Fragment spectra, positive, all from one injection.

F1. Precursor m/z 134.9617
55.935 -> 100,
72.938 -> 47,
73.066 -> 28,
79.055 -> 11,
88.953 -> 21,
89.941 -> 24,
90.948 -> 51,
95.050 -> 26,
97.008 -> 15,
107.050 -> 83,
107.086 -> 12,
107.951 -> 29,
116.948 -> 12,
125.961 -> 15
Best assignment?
Likely iron adduct ion: FeCH5NO3+. It comes off at 3.2 min.

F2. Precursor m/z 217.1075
55.055 -> 5 [C4H7+],
69.071 -> 12 [C5H9+],
83.050 -> 9 [C5H7O+],
85.066 -> 4,
89.060 -> 20 [C4H9O2+],
101.060 -> 13 [C5H9O2+],
111.045 -> 60 [C6H7O2+],
111.117 -> 12 [C8H15+],
129.055 -> 12 [C6H9O3+ (C4H8O2 lost)],
155.071 -> 88 [C8H11O3+ (C2H6O2 lost)],
173.081 -> 100 [C8H13O4+ (C2H4O lost)],
199.097 -> 10 [C10H15O4+ (H2O lost)],
217.108 -> 60 [C10H17O5+ precursor]
Which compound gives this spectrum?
[M+H]+ of C10H16O5; best candidate, uncertain: Lactone G (AA-DEG), O=C1CCCCC(=O)OCCOCCO1. It comes off at 3.2 min.
Ranked candidates: Lactone G (AA-DEG), O=C1CCCCC(=O)OCCOCCO1 as [M+H]+, p=0.66; bis(2-hydroxyethyl) hexanedioate, O=C(CCCCC(=O)OCCO)OCCO as [M+H-H2O]+, p=0.07; 6-[2-(2-hydroxyethoxy)ethoxy]-6-oxohexanoic acid, O=C(O)CCCCC(=O)OCCOCCO as [M+H-H2O]+, p=0.06; other, p=0.21

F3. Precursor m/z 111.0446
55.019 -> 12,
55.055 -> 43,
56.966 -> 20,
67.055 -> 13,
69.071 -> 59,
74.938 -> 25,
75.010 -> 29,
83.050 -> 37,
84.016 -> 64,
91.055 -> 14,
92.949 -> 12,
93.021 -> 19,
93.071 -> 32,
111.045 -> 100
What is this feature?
Tentative composition C6H7O2+. This scan alone may not settle the call. It comes off at 3.2 min.

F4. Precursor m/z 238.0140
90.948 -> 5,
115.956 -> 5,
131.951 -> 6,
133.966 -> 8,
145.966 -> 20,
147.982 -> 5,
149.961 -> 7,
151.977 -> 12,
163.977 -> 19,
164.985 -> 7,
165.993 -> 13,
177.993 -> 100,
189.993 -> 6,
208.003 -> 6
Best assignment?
Likely inorganic or metal-containing ion. It comes off at 3.3 min.

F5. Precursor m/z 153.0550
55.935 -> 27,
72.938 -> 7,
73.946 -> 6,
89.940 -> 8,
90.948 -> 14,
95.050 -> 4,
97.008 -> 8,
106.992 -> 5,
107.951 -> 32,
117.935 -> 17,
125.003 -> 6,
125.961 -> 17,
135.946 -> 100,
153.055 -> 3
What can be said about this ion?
The ion is C8H9O3+. Another ion of the same compound would help confirm this. Some main peaks are unassigned, so the spectrum may be mixed. It comes off at 3.2 min.

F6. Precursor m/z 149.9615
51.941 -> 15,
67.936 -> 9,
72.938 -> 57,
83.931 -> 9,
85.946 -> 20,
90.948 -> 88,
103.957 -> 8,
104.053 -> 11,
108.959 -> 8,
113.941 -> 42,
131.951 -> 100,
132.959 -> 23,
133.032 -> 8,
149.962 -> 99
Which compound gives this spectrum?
Likely inorganic or metal-containing ion. It comes off at 3.2 min.

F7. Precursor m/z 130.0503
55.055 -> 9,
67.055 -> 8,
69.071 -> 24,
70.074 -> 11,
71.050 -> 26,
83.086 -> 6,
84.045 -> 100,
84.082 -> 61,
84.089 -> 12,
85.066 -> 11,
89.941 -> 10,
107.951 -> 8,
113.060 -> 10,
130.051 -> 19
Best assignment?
The ion is C5H8NO3+. It comes off at 3.2 min.

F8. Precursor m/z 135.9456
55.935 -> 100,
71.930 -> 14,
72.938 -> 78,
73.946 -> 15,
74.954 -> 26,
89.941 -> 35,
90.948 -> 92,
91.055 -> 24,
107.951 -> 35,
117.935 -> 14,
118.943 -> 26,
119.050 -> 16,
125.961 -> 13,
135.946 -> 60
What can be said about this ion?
Likely inorganic or metal-containing ion. It comes off at 3.2 min.

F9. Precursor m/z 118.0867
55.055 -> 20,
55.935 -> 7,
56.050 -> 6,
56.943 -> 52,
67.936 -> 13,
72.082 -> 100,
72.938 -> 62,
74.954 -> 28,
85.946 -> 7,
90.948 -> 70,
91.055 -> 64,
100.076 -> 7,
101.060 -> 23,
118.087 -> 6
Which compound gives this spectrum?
The ion is C5H12NO2+. Some main peaks are unassigned, so the spectrum may be mixed. It comes off at 3.3 min.

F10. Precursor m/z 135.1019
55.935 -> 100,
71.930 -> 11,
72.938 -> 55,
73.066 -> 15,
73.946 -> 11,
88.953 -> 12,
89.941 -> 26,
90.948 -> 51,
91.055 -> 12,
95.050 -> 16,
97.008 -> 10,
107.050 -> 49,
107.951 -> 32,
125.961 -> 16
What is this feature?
Ion C6H15O3+, likely [M+H]+ of C6H14O3; structure open. Some main peaks are unassigned, so the spectrum may be mixed. It comes off at 3.2 min.

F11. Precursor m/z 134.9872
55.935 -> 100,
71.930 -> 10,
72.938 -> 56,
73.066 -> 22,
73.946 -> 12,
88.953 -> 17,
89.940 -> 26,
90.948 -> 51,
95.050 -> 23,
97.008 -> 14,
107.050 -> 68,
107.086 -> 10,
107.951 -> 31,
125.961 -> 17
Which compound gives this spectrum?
Likely inorganic or metal-containing ion. It comes off at 3.2 min.

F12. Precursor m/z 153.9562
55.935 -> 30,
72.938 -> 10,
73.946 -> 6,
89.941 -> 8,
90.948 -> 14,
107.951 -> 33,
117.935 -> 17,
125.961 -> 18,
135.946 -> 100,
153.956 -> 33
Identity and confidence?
Likely inorganic or metal-containing ion. It comes off at 3.2 min.

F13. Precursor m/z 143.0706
54.035 -> 15,
55.055 -> 79 [C4H7+ (C3H4O3 lost)],
69.071 -> 84 [C5H9+ (C2H2O3 lost)],
71.050 -> 21 [C4H7O+ (C3H4O2 lost)],
79.055 -> 14 [C6H7+ (CH2O2 + H2O lost)],
80.940 -> 16,
83.086 -> 88,
85.066 -> 15 [C5H9O+ (C2H2O2 lost)],
97.065 -> 44 [C6H9O+ (CH2O2 lost)],
97.102 -> 100,
107.086 -> 21,
125.060 -> 15 [C7H9O2+ (H2O lost)],
125.072 -> 30,
125.097 -> 40
Identity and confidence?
Ion C7H11O3+, likely [M+H]+ of C7H10O3; structure open. It comes off at 3.2 min.

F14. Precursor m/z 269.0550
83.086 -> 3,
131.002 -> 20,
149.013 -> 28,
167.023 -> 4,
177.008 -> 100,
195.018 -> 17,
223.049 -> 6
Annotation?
Likely metal adduct ion. It comes off at 3.2 min.

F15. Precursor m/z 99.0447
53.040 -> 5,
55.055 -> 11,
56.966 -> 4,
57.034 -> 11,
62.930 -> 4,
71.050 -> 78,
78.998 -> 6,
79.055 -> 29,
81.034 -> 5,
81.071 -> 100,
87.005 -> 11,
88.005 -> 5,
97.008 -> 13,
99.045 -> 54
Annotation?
Tentative composition C5H7O2+. It comes off at 3.2 min.

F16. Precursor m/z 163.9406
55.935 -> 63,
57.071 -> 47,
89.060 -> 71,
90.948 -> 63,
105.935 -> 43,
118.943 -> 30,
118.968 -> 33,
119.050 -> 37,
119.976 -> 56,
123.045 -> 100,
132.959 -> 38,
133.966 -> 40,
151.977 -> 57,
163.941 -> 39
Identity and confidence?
Likely inorganic or metal-containing ion. It comes off at 3.2 min.

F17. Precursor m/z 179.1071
57.071 -> 25 [C4H9+],
59.050 -> 31 [C3H7O+],
73.946 -> 10,
89.941 -> 19,
107.050 -> 27 [C7H7O+ (C4H8O lost)],
107.951 -> 13,
117.980 -> 12,
119.086 -> 35 [C9H11+ (C2H4O2 lost)],
121.065 -> 16 [C8H9O+ (C3H6O lost)],
123.044 -> 11 [C7H7O2+ (C4H8 lost)],
160.945 -> 10,
161.030 -> 14,
161.097 -> 37 [C11H13O+ (H2O lost)],
179.107 -> 100 [C11H15O2+ precursor]
Best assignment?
Ion C11H15O2+, likely [M+H]+ of C11H14O2; structure open. This scan alone may not settle the call. It comes off at 3.3 min.
Ranked candidates for C11H14O2 [M+H]+: Benzyl butyrate, CCCC(=O)OCc1ccccc1, p=0.09; 4-[4-(hydroxymethyl)phenyl]butan-2-one, CC(=O)CCc1ccc(CO)cc1, p=0.09; other, p=0.82

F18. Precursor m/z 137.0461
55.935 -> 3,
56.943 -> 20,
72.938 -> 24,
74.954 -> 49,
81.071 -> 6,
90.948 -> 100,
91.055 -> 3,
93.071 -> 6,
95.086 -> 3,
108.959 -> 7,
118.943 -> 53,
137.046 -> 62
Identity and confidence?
Tentative composition C5H5N4O+. Some main peaks are unassigned, so the spectrum may be mixed. It comes off at 3.2 min.

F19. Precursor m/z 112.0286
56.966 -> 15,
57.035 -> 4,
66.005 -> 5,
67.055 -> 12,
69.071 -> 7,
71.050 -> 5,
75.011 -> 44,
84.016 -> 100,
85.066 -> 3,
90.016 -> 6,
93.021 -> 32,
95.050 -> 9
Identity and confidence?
Unassigned. It comes off at 3.3 min.

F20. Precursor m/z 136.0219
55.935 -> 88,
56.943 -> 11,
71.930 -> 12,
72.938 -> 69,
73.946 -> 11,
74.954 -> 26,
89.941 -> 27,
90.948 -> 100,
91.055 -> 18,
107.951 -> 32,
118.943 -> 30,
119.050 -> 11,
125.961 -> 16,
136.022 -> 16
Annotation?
Likely inorganic or metal-containing ion. It comes off at 3.2 min.

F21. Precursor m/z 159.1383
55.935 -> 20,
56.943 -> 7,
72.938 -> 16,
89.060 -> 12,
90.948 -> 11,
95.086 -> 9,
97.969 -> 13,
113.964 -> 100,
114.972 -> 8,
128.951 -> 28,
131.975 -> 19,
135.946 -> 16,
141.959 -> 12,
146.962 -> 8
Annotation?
Ion C9H19O2+, likely [M+H]+ of C9H18O2; structure open. Some main peaks are unassigned, so the spectrum may be mixed. It comes off at 3.2 min.

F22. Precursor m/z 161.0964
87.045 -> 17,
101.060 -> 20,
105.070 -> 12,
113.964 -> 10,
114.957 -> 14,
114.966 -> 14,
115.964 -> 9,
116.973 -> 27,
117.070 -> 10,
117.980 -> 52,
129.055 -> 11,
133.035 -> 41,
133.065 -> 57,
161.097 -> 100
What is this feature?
Tentative composition C11H13O+. It comes off at 3.3 min.

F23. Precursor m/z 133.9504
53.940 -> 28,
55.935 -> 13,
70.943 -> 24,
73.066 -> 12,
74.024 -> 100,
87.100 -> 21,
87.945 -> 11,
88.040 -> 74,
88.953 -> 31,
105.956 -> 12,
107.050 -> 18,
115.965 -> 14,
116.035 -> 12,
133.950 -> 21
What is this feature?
Mass differences fit CO to 105.956, CH2O2 to 87.945. It comes off at 3.2 min.

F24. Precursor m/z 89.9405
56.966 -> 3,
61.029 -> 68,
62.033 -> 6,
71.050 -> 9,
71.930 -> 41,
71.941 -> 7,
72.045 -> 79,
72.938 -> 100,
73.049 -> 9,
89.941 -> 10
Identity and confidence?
Mass differences fit H2O to 71.930. It comes off at 3.2 min.

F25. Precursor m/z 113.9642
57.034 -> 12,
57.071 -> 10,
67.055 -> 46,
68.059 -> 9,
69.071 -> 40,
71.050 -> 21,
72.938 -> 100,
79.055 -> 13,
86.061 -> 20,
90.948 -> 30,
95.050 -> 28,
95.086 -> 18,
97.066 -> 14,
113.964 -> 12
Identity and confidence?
Likely iron adduct ion: FeC2H4NO+. It comes off at 3.2 min.

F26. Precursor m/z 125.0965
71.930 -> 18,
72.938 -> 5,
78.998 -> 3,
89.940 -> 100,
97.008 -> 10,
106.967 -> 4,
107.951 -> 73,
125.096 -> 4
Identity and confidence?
Tentative composition C8H13O+. Another ion of the same compound would help confirm this. Some main peaks are unassigned, so the spectrum may be mixed. It comes off at 3.2 min.

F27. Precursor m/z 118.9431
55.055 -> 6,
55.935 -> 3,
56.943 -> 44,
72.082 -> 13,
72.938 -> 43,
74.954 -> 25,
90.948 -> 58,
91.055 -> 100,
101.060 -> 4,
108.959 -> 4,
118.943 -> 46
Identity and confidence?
Likely iron adduct ion: FeCH3O3+. It comes off at 3.2 min.

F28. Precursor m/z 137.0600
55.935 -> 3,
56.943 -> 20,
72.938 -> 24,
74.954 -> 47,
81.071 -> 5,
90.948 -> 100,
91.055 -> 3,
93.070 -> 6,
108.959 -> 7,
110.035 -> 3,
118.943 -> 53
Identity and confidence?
Likely inorganic or metal-containing ion. It comes off at 3.2 min.

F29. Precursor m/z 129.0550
55.019 -> 6 [C3H3O+ (C3H6O2 lost)],
55.055 -> 52 [C4H7+ (C2H2O3 lost)],
59.050 -> 14 [C3H7O+ (C3H2O2 lost)],
69.071 -> 100,
71.050 -> 18 [C4H7O+ (C2H2O2 lost)],
73.066 -> 8 [C4H9O+ (C2O2 lost)],
83.050 -> 20 [C5H7O+ (CH2O2 lost)],
83.086 -> 83,
84.045 -> 17,
84.081 -> 6,
93.071 -> 7,
101.060 -> 7 [C5H9O2+ (CO lost)],
111.045 -> 12 [C6H7O2+ (H2O lost)],
111.081 -> 32
Best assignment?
Ion C6H9O3+, likely [M+H]+ of C6H8O3; structure open. It comes off at 3.2 min.

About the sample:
Source: Mus musculus
MS platform: Q-Exactive
Study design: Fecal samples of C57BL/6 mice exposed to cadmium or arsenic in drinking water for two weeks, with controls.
This injection: strain: C57BL/6; medium: drinking water; material: feces; method: nanoLC Q-Exactive positive DDA; time: 2 weeks exposure
Title: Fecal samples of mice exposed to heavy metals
